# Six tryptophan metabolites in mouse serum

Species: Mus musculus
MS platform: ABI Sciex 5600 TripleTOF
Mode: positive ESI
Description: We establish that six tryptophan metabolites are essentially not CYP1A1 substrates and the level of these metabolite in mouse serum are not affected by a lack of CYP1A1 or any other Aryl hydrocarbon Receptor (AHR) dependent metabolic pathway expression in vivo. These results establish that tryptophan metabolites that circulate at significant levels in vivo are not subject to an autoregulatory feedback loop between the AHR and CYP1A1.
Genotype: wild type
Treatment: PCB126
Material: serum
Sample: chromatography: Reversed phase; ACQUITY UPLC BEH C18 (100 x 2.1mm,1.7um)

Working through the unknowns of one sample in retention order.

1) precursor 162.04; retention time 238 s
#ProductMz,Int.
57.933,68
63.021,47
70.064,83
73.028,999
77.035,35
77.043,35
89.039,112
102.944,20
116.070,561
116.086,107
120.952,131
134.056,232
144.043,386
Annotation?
Not annotated.

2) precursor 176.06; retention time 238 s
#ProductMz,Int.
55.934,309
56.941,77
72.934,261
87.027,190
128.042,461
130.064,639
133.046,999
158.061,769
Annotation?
Likely inorganic or metal-containing ion. This scan alone may not settle the call. Estimated probability 0.78.

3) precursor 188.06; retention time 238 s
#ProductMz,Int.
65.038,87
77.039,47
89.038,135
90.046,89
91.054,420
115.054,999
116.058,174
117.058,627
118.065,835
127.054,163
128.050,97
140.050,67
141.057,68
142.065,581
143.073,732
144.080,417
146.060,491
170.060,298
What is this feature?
Likely inorganic or metal-containing ion. This scan alone may not settle the call. Estimated probability 0.78.

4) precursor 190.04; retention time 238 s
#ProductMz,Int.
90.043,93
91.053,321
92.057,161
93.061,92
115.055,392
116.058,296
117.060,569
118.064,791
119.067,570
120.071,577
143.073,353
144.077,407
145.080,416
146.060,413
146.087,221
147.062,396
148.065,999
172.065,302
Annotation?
Likely inorganic or metal-containing ion. This scan alone may not settle the call. Estimated probability 0.78.

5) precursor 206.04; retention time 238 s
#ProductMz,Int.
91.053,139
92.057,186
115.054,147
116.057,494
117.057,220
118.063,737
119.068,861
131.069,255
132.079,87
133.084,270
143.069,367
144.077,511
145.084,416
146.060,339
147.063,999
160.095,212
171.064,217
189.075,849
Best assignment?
Likely siloxane background ion. This scan alone may not settle the call. Estimated probability 0.93.

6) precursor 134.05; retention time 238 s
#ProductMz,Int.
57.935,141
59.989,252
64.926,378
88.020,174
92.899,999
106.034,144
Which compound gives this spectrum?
Likely inorganic or metal-containing ion. Estimated probability 0.80.

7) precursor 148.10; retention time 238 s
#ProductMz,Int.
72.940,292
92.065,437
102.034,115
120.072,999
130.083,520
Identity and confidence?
Likely inorganic or metal-containing ion. This scan alone may not settle the call. Estimated probability 0.77.

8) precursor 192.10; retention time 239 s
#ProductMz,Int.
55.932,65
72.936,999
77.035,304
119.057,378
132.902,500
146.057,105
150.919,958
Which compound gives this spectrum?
Likely inorganic or metal-containing ion. This scan alone may not settle the call. Estimated probability 0.78.

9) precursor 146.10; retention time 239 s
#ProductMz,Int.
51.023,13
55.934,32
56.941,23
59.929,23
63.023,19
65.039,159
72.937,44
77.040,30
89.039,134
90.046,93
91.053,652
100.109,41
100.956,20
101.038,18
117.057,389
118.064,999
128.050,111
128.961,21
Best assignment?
Likely inorganic or metal-containing ion. This scan alone may not settle the call. Estimated probability 0.78.

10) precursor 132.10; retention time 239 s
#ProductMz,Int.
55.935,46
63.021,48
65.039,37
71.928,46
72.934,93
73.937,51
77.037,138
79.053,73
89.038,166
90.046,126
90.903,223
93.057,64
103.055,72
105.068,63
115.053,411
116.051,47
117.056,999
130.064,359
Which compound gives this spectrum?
Unassigned.

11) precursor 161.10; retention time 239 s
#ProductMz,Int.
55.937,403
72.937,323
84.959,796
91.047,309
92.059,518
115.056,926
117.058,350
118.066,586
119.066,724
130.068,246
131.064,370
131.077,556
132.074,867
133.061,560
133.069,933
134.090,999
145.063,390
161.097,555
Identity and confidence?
Likely inorganic or metal-containing ion. This scan alone may not settle the call. Estimated probability 0.78.

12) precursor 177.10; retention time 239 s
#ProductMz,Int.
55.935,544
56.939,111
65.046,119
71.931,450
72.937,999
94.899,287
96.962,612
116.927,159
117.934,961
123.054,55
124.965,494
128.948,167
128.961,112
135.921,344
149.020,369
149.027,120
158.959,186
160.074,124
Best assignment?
Likely inorganic or metal-containing ion. Estimated probability 0.80.

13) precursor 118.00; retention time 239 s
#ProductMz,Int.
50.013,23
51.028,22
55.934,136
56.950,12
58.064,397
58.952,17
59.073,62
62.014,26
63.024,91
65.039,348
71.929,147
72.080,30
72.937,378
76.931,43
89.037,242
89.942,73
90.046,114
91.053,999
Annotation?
Likely inorganic or metal-containing ion. This scan alone may not settle the call. Estimated probability 0.78.

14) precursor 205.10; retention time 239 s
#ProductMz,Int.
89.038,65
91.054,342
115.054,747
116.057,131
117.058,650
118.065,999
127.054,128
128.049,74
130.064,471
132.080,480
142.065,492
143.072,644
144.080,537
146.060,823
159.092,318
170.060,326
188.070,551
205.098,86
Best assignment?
Not annotated.

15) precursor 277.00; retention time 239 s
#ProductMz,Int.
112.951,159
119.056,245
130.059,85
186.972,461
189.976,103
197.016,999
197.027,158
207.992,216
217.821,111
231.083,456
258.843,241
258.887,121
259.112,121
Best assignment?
Likely inorganic or metal-containing ion. This scan alone may not settle the call. Estimated probability 0.78.
